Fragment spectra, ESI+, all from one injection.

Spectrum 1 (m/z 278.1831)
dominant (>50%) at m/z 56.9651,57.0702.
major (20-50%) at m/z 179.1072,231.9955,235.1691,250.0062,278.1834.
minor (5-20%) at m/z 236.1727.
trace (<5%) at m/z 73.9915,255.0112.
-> Best ion formula, uncertain: C17H25O3+. What was isolated is the M+1 isotope of that ion. RT 10.3 min.

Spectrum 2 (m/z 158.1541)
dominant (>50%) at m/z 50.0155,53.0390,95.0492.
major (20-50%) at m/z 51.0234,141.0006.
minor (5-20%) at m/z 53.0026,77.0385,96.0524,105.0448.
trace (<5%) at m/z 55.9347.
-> Best ion formula, uncertain: C9H20NO+. The call may need more than this one scan. RT 11.9 min.

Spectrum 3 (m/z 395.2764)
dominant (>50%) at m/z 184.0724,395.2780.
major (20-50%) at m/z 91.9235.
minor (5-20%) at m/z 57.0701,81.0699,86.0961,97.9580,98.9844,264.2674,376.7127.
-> Small ions: 86.0961 C5H12N+, 81.0699 C6H9+, 57.0701 C4H9+. RT 13.5 min.

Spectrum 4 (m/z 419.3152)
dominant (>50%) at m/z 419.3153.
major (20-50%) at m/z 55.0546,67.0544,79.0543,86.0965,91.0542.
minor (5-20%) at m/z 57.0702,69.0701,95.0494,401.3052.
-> Neutral losses: H2O to 401.3052. Small ions: 95.0494 C6H7O+, 91.0542 C7H7+, 86.0965 C5H12N+, 79.0543 C6H7+, 69.0701 C5H9+, 67.0544 C5H7+, 57.0702 C4H9+, 55.0546 C4H7+. RT 14.5 min.

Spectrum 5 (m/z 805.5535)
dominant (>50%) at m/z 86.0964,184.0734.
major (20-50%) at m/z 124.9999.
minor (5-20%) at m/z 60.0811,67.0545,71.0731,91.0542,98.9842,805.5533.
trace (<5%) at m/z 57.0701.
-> Small ions: 91.0542 C7H7+, 86.0964 C5H12N+, 67.0545 C5H7+, 60.0811 C3H10N+. RT 14.6 min.

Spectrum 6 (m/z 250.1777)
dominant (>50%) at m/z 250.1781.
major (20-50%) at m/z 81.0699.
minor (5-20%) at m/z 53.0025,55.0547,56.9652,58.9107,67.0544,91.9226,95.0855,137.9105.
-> Ion C13H25NNaO2+, likely [M+Na]+ of C13H25NO2; structure open. Another ion of the same compound would help confirm this. Confidence 0.71. RT 14.8 min.
Fragment ions: 53.0025 C3HO+ | 55.0547 C4H7+ | 67.0544 C5H7+ | 81.0699 C6H9+ | 95.0855 C7H11+ | 250.1781 C13H25NNaO2+ precursor

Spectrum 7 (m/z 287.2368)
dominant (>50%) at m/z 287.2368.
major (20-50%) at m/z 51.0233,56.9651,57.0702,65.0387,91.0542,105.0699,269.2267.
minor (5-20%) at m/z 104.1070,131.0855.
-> Neutral losses: H2O to 269.2267. Small ions: 131.0855 C10H11+, 105.0699 C8H9+, 91.0542 C7H7+, 65.0387 C5H5+, 57.0702 C4H9+, 51.0233 C4H3+. RT 15.0 min.

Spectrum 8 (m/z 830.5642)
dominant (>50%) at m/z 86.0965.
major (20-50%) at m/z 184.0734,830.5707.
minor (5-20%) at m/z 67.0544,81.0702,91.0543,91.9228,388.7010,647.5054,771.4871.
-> Ion C46H82NNaO8P+, likely [M+Na]+ of C46H82NO8P; structure open. Likely class: Glycerophospholipids. This scan alone may not settle the call. Confidence 0.77. RT 15.3 min.
Fragment ions: 67.0544 C5H7+ | 81.0702 C6H9+ | 86.0965 C5H12N+ | 91.0543 C7H7+ | 647.5054 C43H67O4+ | 830.5707 C46H82NNaO8P+ precursor

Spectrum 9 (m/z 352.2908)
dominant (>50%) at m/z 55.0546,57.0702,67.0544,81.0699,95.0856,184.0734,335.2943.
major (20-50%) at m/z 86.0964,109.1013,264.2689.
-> Small ions: 109.1013 C8H13+, 95.0856 C7H11+, 86.0964 C5H12N+, 81.0699 C6H9+, 67.0544 C5H7+, 57.0702 C4H9+, 55.0546 C4H7+. RT 15.4 min.

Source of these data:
Organism or sample type: Homo sapiens
MS platform: Q Exactive
Sample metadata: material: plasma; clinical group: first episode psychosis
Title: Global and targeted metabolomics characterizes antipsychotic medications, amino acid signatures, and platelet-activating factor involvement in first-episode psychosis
